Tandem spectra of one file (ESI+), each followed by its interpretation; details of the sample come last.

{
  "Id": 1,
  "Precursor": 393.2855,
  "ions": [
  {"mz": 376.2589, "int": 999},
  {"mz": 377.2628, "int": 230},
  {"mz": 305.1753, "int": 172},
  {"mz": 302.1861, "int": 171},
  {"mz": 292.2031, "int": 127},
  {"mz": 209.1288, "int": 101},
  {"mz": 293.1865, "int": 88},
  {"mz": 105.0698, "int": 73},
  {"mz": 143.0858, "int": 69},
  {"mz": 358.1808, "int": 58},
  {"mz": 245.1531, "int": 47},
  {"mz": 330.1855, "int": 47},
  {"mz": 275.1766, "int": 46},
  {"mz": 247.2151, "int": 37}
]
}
[M+NH4]+ of C21H33N3O3; best candidate, uncertain: CC(C)(C)C(=O)Nc1cc(NC(=O)C(C)(C)C)cc(NC(=O)C(C)(C)C)c1. Class: Benzene and substituted derivatives. It comes off at 604 s.
Assigned peaks: m/z 376.2589 C21H34N3O3+; m/z 302.1861 C19H26O3+•; m/z 293.1865 C16H25N2O3+; m/z 292.2031 C18H28O3+•; m/z 245.1531 C16H21O2+; m/z 209.1288 C11H17N2O2+; m/z 143.0858 C11H11+; m/z 105.0698 C8H9+
Candidates for C21H33N3O3 [M+NH4]+, with the chance of each: CC(C)(C)C(=O)Nc1cc(NC(=O)C(C)(C)C)cc(NC(=O)C(C)(C)C)c1 0.64; N-[3,5-bis(2-methylbutanoylamino)phenyl]-2-methylbutanamide, CCC(C)C(=O)Nc1cc(NC(=O)C(C)CC)cc(NC(=O)C(C)CC)c1 0.05; other 0.31

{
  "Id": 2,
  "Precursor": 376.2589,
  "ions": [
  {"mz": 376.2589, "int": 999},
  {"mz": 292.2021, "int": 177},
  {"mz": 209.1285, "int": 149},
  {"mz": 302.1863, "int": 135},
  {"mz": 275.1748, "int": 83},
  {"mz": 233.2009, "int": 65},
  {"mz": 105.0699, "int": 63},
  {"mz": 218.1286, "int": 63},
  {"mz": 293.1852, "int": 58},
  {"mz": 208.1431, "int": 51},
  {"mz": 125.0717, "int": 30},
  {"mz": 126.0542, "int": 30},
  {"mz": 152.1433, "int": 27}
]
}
[M+H]+ of C21H33N3O3; best candidate, uncertain: CC(C)(C)C(=O)Nc1cc(NC(=O)C(C)(C)C)cc(NC(=O)C(C)(C)C)c1. Class: Benzene and substituted derivatives. It comes off at 592 s.
Assigned peaks: m/z 376.2589 precursor; m/z 302.1863 C17H24N3O2+; m/z 293.1852 C16H25N2O3+; m/z 292.2021 C16H26N3O2+; m/z 275.1748 C16H23N2O2+; m/z 233.2009 C15H25N2+; m/z 218.1286 C12H16N3O+; m/z 209.1285 C11H17N2O2+; m/z 152.1433 C10H18N+; m/z 126.0542 C6H8NO2+; m/z 125.0717 C6H9N2O+; m/z 105.0699 C8H9+
Candidates for C21H33N3O3 [M+H]+, with the chance of each: CC(C)(C)C(=O)Nc1cc(NC(=O)C(C)(C)C)cc(NC(=O)C(C)(C)C)c1 0.69; other 0.31

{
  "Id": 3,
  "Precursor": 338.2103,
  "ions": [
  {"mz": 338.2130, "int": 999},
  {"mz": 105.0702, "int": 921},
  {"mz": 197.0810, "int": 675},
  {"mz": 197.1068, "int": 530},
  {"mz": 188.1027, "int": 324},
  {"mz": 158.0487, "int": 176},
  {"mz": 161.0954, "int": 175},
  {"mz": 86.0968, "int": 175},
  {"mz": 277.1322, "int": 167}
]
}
Low-mass fragments fit 105.0702 C8H9+, 86.0968 C5H12N+. Commonly read as 86.0968 (leucine or isoleucine immonium), though other structures fit. It comes off at 597 s.

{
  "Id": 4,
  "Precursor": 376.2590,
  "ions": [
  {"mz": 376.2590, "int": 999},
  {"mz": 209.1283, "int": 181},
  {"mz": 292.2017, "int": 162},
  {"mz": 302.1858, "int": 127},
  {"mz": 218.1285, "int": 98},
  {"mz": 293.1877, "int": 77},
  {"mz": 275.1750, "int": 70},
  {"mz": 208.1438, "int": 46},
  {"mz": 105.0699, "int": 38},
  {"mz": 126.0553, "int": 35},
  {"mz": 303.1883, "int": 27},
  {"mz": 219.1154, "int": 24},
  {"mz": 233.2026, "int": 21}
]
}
[M+H]+ of C21H33N3O3; best candidate, uncertain: CC(C)(C)C(=O)Nc1cc(NC(=O)C(C)(C)C)cc(NC(=O)C(C)(C)C)c1. Class: Benzene and substituted derivatives. It comes off at 595 s.
Assigned peaks: m/z 376.2590 precursor; m/z 302.1858 C17H24N3O2+; m/z 293.1877 C19H23N3+•; m/z 292.2017 C16H26N3O2+; m/z 275.1750 C16H23N2O2+; m/z 218.1285 C12H16N3O+; m/z 209.1283 C11H17N2O2+; m/z 208.1438 C11H18N3O+; m/z 126.0553 C6H8NO2+; m/z 105.0699 C8H9+
Candidates for C21H33N3O3 [M+H]+, with the chance of each: CC(C)(C)C(=O)Nc1cc(NC(=O)C(C)(C)C)cc(NC(=O)C(C)(C)C)c1 0.70; other 0.30

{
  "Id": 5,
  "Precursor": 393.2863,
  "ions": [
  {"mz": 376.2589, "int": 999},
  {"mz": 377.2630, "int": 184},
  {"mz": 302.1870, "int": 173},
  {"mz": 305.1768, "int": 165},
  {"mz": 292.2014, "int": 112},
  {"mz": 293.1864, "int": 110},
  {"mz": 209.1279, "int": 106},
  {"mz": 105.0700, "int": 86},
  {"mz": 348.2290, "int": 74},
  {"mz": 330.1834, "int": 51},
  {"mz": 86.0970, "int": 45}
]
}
[M+NH4]+ of C21H33N3O3; best candidate, uncertain: CC(C)(C)C(=O)Nc1cc(NC(=O)C(C)(C)C)cc(NC(=O)C(C)(C)C)c1. Class: Benzene and substituted derivatives. It comes off at 602 s.
Assigned peaks: m/z 376.2589 C21H34N3O3+; m/z 348.2290 C19H30N3O3+; m/z 302.1870 C19H26O3+•; m/z 293.1864 C16H25N2O3+; m/z 292.2014 C16H26N3O2+; m/z 209.1279 C11H17N2O2+; m/z 105.0700 C8H9+; m/z 86.0970 C5H12N+
Candidates for C21H33N3O3 [M+NH4]+, with the chance of each: CC(C)(C)C(=O)Nc1cc(NC(=O)C(C)(C)C)cc(NC(=O)C(C)(C)C)c1 0.64; N-[3,5-bis(2-methylbutanoylamino)phenyl]-2-methylbutanamide, CCC(C)C(=O)Nc1cc(NC(=O)C(C)CC)cc(NC(=O)C(C)CC)c1 0.05; other 0.31

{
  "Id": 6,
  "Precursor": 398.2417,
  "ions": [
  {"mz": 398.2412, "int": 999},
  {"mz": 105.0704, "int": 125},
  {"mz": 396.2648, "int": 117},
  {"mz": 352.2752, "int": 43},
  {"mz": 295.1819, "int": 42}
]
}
Tentative composition C21H33N3NaO3+. This ion alone may not settle the call. It comes off at 596 s.

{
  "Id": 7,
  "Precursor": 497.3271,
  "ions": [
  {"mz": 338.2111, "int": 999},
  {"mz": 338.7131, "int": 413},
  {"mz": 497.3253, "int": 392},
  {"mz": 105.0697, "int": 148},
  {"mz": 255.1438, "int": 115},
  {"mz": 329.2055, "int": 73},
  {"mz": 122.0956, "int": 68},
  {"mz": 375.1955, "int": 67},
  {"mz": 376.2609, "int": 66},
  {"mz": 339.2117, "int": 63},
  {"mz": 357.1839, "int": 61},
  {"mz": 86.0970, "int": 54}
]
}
Low-mass fragments fit 122.0956 C8H12N+, 105.0697 C8H9+, 86.0970 C5H12N+. It comes off at 599 s.

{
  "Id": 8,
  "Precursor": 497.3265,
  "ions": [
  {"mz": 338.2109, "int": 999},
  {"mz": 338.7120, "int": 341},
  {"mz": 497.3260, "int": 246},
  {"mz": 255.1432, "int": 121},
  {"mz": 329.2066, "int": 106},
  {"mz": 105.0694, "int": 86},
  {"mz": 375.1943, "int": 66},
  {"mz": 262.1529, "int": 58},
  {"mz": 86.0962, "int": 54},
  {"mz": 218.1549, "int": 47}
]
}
Low-mass fragments fit 105.0694 C8H9+, 86.0962 C5H12N+. It comes off at 598 s.

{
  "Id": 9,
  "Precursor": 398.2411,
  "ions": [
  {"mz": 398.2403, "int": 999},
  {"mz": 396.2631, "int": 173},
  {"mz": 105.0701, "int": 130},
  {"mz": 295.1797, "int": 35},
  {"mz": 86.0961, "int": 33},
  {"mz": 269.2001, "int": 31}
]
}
Composition C21H33N3NaO3+; not identified further. Class: Benzene and substituted derivatives. This ion alone may not settle the call. It comes off at 599 s.
Assigned peaks: m/z 398.2403 precursor; m/z 295.1797 C19H23N2O+; m/z 269.2001 C18H25N2+; m/z 105.0701 C8H9+; m/z 86.0961 C5H12N+

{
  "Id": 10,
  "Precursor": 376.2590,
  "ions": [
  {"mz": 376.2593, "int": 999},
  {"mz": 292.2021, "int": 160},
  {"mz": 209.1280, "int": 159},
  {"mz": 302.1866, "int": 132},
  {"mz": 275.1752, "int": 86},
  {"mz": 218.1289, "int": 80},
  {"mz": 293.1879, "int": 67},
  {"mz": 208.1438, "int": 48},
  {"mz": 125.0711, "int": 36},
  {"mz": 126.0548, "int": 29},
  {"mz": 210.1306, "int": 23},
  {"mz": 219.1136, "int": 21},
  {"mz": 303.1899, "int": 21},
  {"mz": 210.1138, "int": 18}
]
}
[M+H]+ of C21H33N3O3, probably CC(C)(C)C(=O)Nc1cc(NC(=O)C(C)(C)C)cc(NC(=O)C(C)(C)C)c1. Class: Benzene and substituted derivatives. It comes off at 607 s.
Assigned peaks: m/z 376.2593 precursor; m/z 302.1866 C17H24N3O2+; m/z 293.1879 C19H23N3+•; m/z 292.2021 C16H26N3O2+ from *Nc1cc(NC(=O)C(C)(C)C)cc(NC(=O)C(C)(C)C)c1; m/z 275.1752 C16H23N2O2+ from *c1cc(NC(=O)C(C)(C)C)cc(NC(=O)C(C)(C)C)c1; m/z 218.1289 C12H16N3O+; m/z 209.1280 C11H17N2O2+; m/z 208.1438 C11H18N3O+; m/z 126.0548 C6H8NO2+; m/z 125.0711 C6H9N2O+
Candidates for C21H33N3O3 [M+H]+, with the chance of each: CC(C)(C)C(=O)Nc1cc(NC(=O)C(C)(C)C)cc(NC(=O)C(C)(C)C)c1 0.71; other 0.29

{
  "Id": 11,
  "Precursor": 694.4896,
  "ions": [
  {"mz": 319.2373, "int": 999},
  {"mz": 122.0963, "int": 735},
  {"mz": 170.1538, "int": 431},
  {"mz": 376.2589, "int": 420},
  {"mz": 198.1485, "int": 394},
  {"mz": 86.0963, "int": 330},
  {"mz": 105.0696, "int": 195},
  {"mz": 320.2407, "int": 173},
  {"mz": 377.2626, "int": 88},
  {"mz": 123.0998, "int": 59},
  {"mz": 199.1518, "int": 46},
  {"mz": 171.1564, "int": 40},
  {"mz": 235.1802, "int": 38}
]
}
Low-mass fragments fit 170.1538 C10H20NO+, 122.0963 C8H12N+, 105.0696 C8H9+, 86.0963 C5H12N+. Commonly read as 86.0963 (leucine or isoleucine immonium), though other structures fit. It comes off at 608 s.

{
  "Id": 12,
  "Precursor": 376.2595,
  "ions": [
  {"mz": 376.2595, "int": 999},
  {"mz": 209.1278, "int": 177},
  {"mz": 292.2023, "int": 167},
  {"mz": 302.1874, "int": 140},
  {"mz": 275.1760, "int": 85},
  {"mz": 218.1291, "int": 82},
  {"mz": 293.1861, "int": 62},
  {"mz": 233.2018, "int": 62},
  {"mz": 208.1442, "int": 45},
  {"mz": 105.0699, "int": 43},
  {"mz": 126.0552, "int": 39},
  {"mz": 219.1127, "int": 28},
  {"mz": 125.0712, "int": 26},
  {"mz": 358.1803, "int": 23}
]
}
[M+H]+ of C21H33N3O3; best candidate, uncertain: CC(C)(C)C(=O)Nc1cc(NC(=O)C(C)(C)C)cc(NC(=O)C(C)(C)C)c1. Class: Benzene and substituted derivatives. It comes off at 593 s.
Assigned peaks: m/z 376.2595 precursor; m/z 302.1874 C19H26O3+•; m/z 293.1861 C16H25N2O3+; m/z 292.2023 C16H26N3O2+; m/z 275.1760 C16H23N2O2+; m/z 233.2018 C15H25N2+; m/z 219.1127 C12H15N2O2+; m/z 218.1291 C12H16N3O+; m/z 209.1278 C11H17N2O2+; m/z 208.1442 C11H18N3O+; m/z 126.0552 C6H8NO2+; m/z 125.0712 C6H9N2O+; m/z 105.0699 C8H9+
Candidates for C21H33N3O3 [M+H]+, with the chance of each: CC(C)(C)C(=O)Nc1cc(NC(=O)C(C)(C)C)cc(NC(=O)C(C)(C)C)c1 0.69; other 0.31

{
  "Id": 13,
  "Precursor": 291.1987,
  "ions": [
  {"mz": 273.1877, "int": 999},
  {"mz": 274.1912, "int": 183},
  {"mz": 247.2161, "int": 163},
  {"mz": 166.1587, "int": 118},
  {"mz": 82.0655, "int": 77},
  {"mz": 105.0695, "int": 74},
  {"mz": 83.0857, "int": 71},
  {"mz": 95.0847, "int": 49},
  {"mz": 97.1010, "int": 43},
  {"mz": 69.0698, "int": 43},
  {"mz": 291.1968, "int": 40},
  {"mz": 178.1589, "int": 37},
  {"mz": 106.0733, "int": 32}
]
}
Likely formula C15H30O3S ([M+H]+, ion C15H31O3S+). It comes off at 600 s.
Assigned peaks: m/z 291.1968 precursor; m/z 273.1877 C15H29O2S+; m/z 105.0695 C8H9+; m/z 97.1010 C7H13+; m/z 95.0847 C7H11+; m/z 83.0857 C6H11+; m/z 69.0698 C5H9+

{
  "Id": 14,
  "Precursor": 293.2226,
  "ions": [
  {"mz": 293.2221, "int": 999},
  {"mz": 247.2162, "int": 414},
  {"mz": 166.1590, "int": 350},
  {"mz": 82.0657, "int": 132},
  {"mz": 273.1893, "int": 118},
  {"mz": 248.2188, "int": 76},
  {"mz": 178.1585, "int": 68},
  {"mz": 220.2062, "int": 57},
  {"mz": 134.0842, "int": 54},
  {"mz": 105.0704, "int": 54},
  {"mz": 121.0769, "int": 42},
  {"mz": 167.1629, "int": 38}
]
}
Tentative composition C17H29N2O2+. It comes off at 594 s.
Assigned peaks: m/z 293.2221 precursor; m/z 247.2162 C16H27N2+; m/z 220.2062 C15H26N+; m/z 178.1585 C12H20N+; m/z 166.1590 C11H20N+; m/z 134.0842 C8H10N2+•; m/z 105.0704 C8H9+; m/z 82.0657 C5H8N+

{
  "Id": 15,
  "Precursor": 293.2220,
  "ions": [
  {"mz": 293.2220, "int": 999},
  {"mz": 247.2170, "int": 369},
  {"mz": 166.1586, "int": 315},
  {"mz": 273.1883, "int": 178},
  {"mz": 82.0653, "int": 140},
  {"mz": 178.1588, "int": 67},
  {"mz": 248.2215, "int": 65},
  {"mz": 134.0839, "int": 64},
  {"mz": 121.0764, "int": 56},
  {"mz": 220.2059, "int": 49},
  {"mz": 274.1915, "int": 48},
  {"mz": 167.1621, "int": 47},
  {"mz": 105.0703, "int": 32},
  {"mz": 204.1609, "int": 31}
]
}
Tentative composition C17H29N2O2+. It comes off at 596 s.
Assigned peaks: m/z 293.2220 precursor; m/z 247.2170 C16H27N2+; m/z 220.2059 C15H26N+; m/z 178.1588 C12H20N+; m/z 166.1586 C11H20N+; m/z 134.0839 C8H10N2+•; m/z 121.0764 C7H9N2+; m/z 105.0703 C8H9+; m/z 82.0653 C5H8N+

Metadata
Source: Pseudoalteromonas
Instrument: impact II
Preparation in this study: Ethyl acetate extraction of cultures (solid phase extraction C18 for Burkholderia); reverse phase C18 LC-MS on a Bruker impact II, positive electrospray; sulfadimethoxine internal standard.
Extract: fresh (wet) material
Material: bacterial culture from coral isolate
Tags: microbeMAAST, Burkholderia, Virbrio
